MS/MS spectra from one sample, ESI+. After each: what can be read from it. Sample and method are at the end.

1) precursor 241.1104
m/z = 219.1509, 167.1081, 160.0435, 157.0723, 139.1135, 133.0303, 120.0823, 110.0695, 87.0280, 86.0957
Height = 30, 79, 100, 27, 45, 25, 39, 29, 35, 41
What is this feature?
By mass alone: 86.0957 C5H12N+. RT = 186 s

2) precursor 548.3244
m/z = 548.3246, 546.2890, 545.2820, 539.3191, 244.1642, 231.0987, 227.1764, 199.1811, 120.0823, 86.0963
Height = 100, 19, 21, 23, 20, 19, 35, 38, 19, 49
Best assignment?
By mass alone: 86.0963 C5H12N+. RT = 187 s

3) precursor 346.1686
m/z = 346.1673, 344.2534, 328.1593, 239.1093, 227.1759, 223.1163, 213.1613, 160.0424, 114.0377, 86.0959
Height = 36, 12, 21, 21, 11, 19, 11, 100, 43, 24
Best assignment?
Mass differences fit H2O to 328.1593. By mass alone: 86.0959 C5H12N+. RT = 192 s

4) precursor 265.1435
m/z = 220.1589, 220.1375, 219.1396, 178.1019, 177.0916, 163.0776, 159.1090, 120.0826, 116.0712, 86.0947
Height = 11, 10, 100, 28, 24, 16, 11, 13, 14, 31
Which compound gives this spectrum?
Mass differences fit CH2O2 to 219.1396. By mass alone: 116.0712 C5H10NO2+, 86.0947 C5H12N+. RT = 194 s

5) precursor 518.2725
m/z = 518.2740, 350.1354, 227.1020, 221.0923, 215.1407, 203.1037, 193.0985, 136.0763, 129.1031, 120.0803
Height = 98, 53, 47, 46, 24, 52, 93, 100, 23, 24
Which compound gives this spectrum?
Unassigned. RT = 195 s

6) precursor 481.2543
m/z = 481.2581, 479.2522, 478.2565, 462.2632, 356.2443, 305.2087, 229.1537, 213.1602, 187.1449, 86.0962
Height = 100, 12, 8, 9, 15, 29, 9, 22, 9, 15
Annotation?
By mass alone: 86.0962 C5H12N+. RT = 197 s

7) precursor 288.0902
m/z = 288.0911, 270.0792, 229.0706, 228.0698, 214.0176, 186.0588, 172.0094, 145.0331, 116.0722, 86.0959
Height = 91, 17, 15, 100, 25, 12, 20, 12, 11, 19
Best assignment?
Best ion formula, uncertain: C12H18NO5S+. A better scan would help confirm this. Confidence 0.72. RT = 200 s.
Fragment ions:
- 288.0911 C12H18NO5S+ precursor
- 270.0792 C12H16NO4S+ (H2O lost)
- 228.0698 C10H14NO3S+ (C2H4O2 lost)
- 214.0176 C8H8NO4S+ (C4H10O lost)
- 186.0588 C8H12NO2S+
- 145.0331 C6H9O2S+
- 116.0722 C5H10NO2+
- 86.0959 C5H12N+

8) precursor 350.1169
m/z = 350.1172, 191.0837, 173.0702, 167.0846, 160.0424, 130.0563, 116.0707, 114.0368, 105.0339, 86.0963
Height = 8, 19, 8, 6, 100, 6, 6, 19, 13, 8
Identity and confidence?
Likely Ampicillin, CC1(C)SC2C(NC(=O)C(N)c3ccccc3)C(=O)N2C1C(=O)O or a close isomer (C16H19N3O4S, [M+H]+). Confidence 0.79. RT = 201 s.
Ranked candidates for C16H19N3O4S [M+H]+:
- Ampicillin, CC1(C)SC2C(NC(=O)C(N)c3ccccc3)C(=O)N2C1C(=O)O (0.34)
- Penicillin T, CC1(C)SC2C(NC(=O)Cc3ccc(N)cc3)C(=O)N2C1C(=O)O (0.08)
- not listed (0.58)
Fragment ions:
- 350.1172 C16H20N3O4S+ precursor
- 173.0702 C10H9N2O+
- 160.0424 C6H10NO2S+
- 116.0707 C5H10NO2+
- 114.0368 C5H8NS+
- 105.0339 C7H5O+
- 86.0963 C5H12N+

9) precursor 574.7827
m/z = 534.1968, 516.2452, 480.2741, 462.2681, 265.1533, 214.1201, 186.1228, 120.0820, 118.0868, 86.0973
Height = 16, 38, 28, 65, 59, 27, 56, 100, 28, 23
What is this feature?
By mass alone: 118.0868 C5H12NO2+, 86.0973 C5H12N+. RT = 201 s

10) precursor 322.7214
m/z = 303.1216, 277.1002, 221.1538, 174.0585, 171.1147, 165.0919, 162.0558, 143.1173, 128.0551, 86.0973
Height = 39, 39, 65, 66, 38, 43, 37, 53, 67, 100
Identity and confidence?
By mass alone: 86.0973 C5H12N+. RT = 205 s

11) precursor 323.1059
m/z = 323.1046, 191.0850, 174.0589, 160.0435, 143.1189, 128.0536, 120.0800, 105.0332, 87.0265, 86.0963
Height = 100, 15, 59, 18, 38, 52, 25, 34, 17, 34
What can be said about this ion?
C15H19N2O4S+; most likely C15H18N2O4S as [M+H]+. No structure assigned. A better scan would help confirm this. Confidence 0.73. RT = 207 s.
Fragment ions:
- 323.1046 C15H19N2O4S+ precursor
- 191.0850 C7H15N2O2S+
- 174.0589 C7H12NO2S+
- 160.0435 C6H10NO2S+
- 143.1189 C7H15N2O+
- 128.0536 C6H10NS+
- 120.0800 C8H10N+
- 105.0332 C7H5O+
- 87.0265 C4H7S+
- 86.0963 C5H12N+

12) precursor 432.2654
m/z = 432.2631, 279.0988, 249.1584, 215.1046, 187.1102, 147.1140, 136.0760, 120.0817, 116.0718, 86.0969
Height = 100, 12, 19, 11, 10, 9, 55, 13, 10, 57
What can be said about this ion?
By mass alone: 116.0718 C5H10NO2+, 86.0969 C5H12N+. RT = 208 s

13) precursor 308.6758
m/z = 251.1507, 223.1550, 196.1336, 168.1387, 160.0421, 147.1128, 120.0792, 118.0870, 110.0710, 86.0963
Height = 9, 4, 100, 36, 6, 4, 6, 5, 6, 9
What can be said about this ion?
By mass alone: 86.0963 C5H12N+. RT = 209 s

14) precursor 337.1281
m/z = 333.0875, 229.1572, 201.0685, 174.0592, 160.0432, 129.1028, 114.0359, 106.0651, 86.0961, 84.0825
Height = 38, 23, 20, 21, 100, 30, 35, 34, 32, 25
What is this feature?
By mass alone: 86.0961 C5H12N+, 84.0825 C5H10N+. RT = 212 s

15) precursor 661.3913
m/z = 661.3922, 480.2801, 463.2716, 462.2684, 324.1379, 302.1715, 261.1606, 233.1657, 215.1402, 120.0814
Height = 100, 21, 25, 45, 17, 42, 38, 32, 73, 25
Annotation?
C33H53N6O8+; most likely C33H52N6O8 as [M+H]+. No structure assigned. Likely class: Polypeptides. A better scan would help confirm this. Confidence 0.89. RT = 216 s.
Ranked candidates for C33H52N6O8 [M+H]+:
- CC(C)CC(NC(=O)C(N)Cc1ccccc1)C(=O)NC(C(=O)NC(CO)C(=O)N1CCCC1C(=O)NC(C(=O)O)C(C)C)C(C)C (in silico) (0.07)
- CCC(C)C(NC(=O)C(N)Cc1ccccc1)C(=O)NC(C(=O)NC(CO)C(=O)N1CCCC1C(=O)NC(C(=O)O)C(C)C)C(C)C (in silico) (0.04)
- not listed (0.89)
Fragment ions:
- 661.3922 C33H53N6O8+ precursor
- 480.2801 C23H38N5O6+
- 462.2684 C23H36N5O5+
- 302.1715 C13H24N3O5+
- 261.1606 C15H21N2O2+
- 233.1657 C14H21N2O+
- 215.1402 C10H19N2O3+
- 120.0814 C8H10N+

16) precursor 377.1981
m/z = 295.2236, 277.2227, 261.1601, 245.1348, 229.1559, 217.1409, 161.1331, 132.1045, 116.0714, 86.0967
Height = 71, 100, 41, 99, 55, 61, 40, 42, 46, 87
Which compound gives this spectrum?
By mass alone: 161.1331 C12H17+, 116.0714 C5H10NO2+, 86.0967 C5H12N+. RT = 219 s

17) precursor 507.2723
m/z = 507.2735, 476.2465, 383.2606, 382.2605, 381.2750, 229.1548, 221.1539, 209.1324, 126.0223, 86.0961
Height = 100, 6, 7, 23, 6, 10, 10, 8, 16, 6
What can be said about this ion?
By mass alone: 86.0961 C5H12N+. RT = 222 s

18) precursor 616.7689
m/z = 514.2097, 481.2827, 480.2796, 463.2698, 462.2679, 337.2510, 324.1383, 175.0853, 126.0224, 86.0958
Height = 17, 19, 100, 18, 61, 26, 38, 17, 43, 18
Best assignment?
By mass alone: 86.0958 C5H12N+. RT = 222 s

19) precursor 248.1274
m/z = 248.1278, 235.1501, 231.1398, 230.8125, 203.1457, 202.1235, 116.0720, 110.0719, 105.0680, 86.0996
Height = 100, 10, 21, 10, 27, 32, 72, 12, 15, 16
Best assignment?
C14H18NO3+; most likely C14H17NO3 as [M+H]+. No structure assigned. Likely class: Carboxylic acids and derivatives. Confidence 0.84. RT = 226 s.
Fragment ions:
- 248.1278 C14H18NO3+ precursor
- 202.1235 C13H16NO+ (CH2O2 lost)
- 116.0720 C5H10NO2+

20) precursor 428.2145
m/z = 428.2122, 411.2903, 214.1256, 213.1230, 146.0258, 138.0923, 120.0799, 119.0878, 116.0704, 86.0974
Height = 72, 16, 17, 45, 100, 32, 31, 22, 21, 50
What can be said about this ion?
By mass alone: 116.0704 C5H10NO2+, 86.0974 C5H12N+. RT = 228 s

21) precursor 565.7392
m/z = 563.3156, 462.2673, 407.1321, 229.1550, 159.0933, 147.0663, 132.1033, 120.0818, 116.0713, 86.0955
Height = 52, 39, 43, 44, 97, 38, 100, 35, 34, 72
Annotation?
By mass alone: 132.1033 C6H14NO2+, 116.0713 C5H10NO2+, 86.0955 C5H12N+. RT = 229 s

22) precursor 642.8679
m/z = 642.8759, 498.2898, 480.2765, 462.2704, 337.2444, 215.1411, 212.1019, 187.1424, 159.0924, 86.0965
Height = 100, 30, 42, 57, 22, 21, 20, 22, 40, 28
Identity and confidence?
By mass alone: 86.0965 C5H12N+. RT = 229 s

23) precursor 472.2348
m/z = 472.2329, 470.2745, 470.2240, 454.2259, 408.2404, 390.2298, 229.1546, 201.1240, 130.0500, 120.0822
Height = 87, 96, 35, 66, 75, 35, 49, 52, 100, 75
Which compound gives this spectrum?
Mass differences fit H2O to 454.2259. RT = 230 s

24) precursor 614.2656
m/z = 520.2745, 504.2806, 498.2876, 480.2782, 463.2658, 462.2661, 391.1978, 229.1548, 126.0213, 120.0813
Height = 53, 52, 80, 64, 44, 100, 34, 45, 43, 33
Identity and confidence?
By mass alone: 120.0813 C8H10N+. RT = 230 s

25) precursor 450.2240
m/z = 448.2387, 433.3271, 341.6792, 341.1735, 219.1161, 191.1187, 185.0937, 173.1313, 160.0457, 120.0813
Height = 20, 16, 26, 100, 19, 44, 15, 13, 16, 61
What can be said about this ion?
By mass alone: 120.0813 C8H10N+. Formula candidates: C22H32N3O7+ (score 0.09, explains 65%). RT = 233 s

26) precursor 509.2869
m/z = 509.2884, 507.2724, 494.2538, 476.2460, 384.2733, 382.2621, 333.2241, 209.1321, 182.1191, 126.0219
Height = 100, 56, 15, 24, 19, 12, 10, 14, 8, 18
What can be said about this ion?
C23H45N2O8S+; most likely C23H44N2O8S as [M+H]+. No structure assigned. A better scan would help confirm this. Confidence 0.84. RT = 236 s.
Ranked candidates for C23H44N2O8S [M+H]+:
- C[N+](C)(C)CC(CC(=O)[O-])OC(=O)CCCCCCCCCCCCC(=O)NCCS(=O)(=O)O (in silico) (0.17)
- not listed (0.83)
Fragment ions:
- 509.2884 C23H45N2O8S+ precursor
- 384.2733 C21H38NO5+
- 182.1191 C10H16NO2+
- 126.0219 C2H8NO3S+

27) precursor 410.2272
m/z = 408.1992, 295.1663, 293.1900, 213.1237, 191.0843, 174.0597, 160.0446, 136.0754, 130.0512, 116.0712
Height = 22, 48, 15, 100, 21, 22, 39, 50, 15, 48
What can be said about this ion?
By mass alone: 116.0712 C5H10NO2+. RT = 236 s

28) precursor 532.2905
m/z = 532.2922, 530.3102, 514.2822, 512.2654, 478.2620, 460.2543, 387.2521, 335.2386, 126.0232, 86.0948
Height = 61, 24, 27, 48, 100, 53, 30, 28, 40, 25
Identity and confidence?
C26H46NO8S+; most likely C26H45NO8S as [M+H]+. No structure assigned. Likely class: Steroids and steroid derivatives. A better scan would help confirm this. Confidence 0.87. RT = 237 s.
Ranked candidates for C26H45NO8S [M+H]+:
- CC(CCC(=O)NCCS(=O)(=O)O)C1CCC2C3C(O)CC4C(O)C(O)CCC4(C)C3CC(O)C12C (0.04)
- CC(CCC(=O)NCCS(=O)(=O)O)C1CCC2C3C(O)C(O)C4CC(O)CCC4(C)C3CC(O)C12C (in silico) (0.03)
- CC(CCC(=O)NCCS(=O)(=O)O)C1CCC2(O)C3C(O)CC4CC(O)CC(O)C4(C)C3CCC12C (0.03)
- not listed (0.90)
Fragment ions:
- 532.2922 C26H46NO8S+ precursor
- 514.2822 C26H44NO7S+ (H2O lost)
- 478.2620 C26H40NO5S+ (3 H2O lost)
- 460.2543 C26H38NO4S+ (H8O4 lost)
- 126.0232 C2H8NO3S+
- 86.0948 C5H12N+

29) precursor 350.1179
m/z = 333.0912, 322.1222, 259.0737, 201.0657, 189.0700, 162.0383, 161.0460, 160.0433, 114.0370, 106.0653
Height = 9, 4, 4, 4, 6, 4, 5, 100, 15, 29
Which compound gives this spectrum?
Likely Ampicillin, CC1(C)SC2C(NC(=O)C(N)c3ccccc3)C(=O)N2C1C(=O)O or a close isomer (C16H19N3O4S, [M+H]+). Likely class: Lactams. Confidence 0.89. RT = 239 s.
Ranked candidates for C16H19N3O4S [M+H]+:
- Ampicillin, CC1(C)SC2C(NC(=O)C(N)c3ccccc3)C(=O)N2C1C(=O)O (0.89)
- not listed (0.11)
Fragment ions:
- 333.0912 C16H17N2O4S+ (NH3 lost)
- 201.0657 C11H9N2O2+
- 162.0383 C9H8NS+
- 160.0433 C6H10NO2S+
- 114.0370 C5H8NS+
- 106.0653 C7H8N+

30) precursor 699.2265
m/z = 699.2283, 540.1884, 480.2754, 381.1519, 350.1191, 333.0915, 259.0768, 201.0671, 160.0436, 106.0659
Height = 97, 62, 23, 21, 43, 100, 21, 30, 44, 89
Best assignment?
Likely CC1(C)SC(C(NC(=O)C(N)c2ccccc2)C(=O)NC(C(=O)NC2C(=O)N3C2SC(C)(C)C3C(=O)O)c2ccccc2)NC1C(=O)O or a close isomer (C32H38N6O8S2, [M+H]+). Likely class: Peptidomimetics. Confidence 0.75. RT = 240 s.
Ranked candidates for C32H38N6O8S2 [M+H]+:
- CC1(C)SC(C(NC(=O)C(N)c2ccccc2)C(=O)NC(C(=O)NC2C(=O)N3C2SC(C)(C)C3C(=O)O)c2ccccc2)NC1C(=O)O (0.75)
- not listed (0.25)
Fragment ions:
- 699.2283 C32H39N6O8S2+ precursor
- 160.0436 C6H10NO2S+
- 106.0659 C7H8N+

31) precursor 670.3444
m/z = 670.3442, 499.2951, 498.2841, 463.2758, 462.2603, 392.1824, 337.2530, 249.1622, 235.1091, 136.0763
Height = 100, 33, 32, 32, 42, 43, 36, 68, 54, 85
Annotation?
Unknown. RT = 242 s

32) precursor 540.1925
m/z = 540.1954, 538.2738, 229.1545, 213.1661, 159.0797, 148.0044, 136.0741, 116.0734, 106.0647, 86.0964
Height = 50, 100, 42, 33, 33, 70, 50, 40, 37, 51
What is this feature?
By mass alone: 86.0964 C5H12N+. RT = 243 s

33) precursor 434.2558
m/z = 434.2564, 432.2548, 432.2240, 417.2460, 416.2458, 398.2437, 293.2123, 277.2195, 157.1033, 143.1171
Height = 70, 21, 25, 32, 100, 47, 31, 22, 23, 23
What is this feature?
Mass differences fit H2O to 416.2458. RT = 249 s

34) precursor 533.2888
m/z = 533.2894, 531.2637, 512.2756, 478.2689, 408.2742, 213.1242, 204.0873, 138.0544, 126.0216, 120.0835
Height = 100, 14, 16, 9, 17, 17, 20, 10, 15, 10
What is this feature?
Unassigned. RT = 250 s

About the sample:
Organism: Mus musculus
Acquired on: maXis
Sample metadata: strain: C57Bl/6; extract: ethanol-water (9:1); antibiotics: ampicillin, vancomycin, neomycin, metronidazole; time: 11 months; treatment: high-fat diet; health: NASH, obesity, HCC,CD8KO, ABX; method: reverse phase C18, ESI positive, maXis Impact HD; material: feces; genotype: Cd8a knockout
Data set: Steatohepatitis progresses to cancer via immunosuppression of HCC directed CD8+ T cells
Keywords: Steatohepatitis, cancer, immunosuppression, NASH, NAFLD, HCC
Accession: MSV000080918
